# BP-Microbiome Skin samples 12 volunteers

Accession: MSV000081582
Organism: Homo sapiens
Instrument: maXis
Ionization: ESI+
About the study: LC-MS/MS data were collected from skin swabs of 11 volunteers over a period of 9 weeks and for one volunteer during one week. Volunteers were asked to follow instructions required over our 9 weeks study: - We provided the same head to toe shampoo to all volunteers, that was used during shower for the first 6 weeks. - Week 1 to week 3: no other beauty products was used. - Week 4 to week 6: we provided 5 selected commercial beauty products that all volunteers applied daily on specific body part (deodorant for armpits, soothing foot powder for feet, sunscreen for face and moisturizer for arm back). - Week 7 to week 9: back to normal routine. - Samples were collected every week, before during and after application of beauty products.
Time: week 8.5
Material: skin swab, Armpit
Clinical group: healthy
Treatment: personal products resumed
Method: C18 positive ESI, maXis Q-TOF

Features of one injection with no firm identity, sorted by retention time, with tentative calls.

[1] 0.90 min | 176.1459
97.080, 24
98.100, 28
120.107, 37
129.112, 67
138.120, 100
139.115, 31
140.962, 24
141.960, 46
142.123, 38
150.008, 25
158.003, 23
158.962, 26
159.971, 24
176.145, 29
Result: Neutral losses: C6H6 to 98.100.

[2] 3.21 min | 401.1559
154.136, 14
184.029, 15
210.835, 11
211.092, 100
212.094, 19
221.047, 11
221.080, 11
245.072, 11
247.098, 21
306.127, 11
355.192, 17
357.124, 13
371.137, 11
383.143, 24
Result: Ion formula probably C22H25O7+. A better scan would help confirm this. Some main peaks are unassigned, so the spectrum may be mixed.

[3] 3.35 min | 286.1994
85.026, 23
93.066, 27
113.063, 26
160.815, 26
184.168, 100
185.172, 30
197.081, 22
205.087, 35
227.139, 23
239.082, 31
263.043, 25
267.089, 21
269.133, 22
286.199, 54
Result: Ion formula probably C15H28NO4+. A better scan would help confirm this. Some main peaks are unassigned, so the spectrum may be mixed.

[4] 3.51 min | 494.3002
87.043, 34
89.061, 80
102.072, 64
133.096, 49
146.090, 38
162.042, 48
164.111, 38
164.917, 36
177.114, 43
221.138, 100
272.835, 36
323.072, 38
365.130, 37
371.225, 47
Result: Low-mass fragments fit 133.096 C5H13N2O2+, 89.061 C4H9O2+, 87.043 C4H7O2+. Commonly read as 89.061 (polyethylene glycol unit), though other structures fit.

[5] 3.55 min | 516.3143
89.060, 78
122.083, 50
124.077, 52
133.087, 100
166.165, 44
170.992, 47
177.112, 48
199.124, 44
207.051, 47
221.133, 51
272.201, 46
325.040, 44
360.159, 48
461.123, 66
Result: Low-mass fragments fit 124.077 C7H10NO+, 89.060 C4H9O2+. Commonly read as 89.060 (polyethylene glycol unit), though other structures fit.

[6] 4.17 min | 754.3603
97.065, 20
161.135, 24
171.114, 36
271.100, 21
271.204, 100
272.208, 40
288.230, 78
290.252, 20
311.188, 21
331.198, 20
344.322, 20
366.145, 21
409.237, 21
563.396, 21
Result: Ion formula probably C38H60NO10S2+. Another ion of the same compound would help confirm this. Confidence 0.65.

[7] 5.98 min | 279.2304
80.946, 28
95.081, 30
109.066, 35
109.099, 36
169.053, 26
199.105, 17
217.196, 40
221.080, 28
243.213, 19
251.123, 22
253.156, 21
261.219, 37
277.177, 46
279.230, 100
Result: Ion formula probably C18H31O2+. A better scan would help confirm this.

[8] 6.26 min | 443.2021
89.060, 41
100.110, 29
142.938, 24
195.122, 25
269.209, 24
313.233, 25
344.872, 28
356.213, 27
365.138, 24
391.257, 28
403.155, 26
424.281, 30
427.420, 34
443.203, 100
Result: Low-mass fragments fit 89.060 C4H9O2+. Commonly read as 89.060 (polyethylene glycol unit), though other structures fit.

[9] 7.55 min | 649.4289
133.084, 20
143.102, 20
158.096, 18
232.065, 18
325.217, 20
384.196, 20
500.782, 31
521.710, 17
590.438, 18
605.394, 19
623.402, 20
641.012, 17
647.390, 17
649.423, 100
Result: Ion formula probably C32H66KO10+. Another ion of the same compound would help confirm this. Some main peaks are unassigned, so the spectrum may be mixed.

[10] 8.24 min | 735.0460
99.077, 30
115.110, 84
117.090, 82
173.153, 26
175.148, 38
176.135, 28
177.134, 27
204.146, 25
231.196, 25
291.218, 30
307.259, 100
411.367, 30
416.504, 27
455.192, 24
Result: No confident match or formula.

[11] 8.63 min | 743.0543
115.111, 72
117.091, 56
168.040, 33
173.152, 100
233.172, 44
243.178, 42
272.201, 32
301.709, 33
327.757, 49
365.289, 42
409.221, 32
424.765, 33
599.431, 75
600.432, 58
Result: Unassigned.

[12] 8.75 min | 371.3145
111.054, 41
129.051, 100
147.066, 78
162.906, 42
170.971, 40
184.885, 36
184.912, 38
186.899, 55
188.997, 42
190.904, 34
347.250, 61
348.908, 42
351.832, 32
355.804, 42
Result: Composition C22H43O4+; not identified further. A better scan would help confirm this. Some main peaks are unassigned, so the spectrum may be mixed.

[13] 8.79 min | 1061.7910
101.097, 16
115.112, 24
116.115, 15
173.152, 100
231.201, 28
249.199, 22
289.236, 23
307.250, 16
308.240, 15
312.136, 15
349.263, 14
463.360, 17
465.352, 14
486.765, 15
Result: Low-mass fragments fit 101.097 C6H13O+.

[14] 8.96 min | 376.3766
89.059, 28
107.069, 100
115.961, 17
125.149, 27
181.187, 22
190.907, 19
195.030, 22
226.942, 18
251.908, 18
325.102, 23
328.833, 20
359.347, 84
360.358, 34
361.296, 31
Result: Composition C22H50NO3+; not identified further. A better scan would help confirm this. Some main peaks are unassigned, so the spectrum may be mixed.

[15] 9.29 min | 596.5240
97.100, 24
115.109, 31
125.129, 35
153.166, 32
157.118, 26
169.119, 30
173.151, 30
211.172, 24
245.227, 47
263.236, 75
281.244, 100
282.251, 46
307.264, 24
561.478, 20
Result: Ion formula probably C36H70NO5+. Some main peaks are unassigned, so the spectrum may be mixed.

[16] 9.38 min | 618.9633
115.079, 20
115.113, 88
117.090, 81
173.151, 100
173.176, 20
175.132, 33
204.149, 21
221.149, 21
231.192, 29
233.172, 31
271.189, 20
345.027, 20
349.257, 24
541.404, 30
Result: Low-mass fragments fit 173.176 C8H21N4+, 115.113 C7H15O+.

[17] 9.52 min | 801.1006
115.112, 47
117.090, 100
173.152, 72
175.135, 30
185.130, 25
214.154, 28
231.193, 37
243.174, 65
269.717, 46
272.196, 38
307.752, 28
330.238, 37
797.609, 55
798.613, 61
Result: Unassigned.
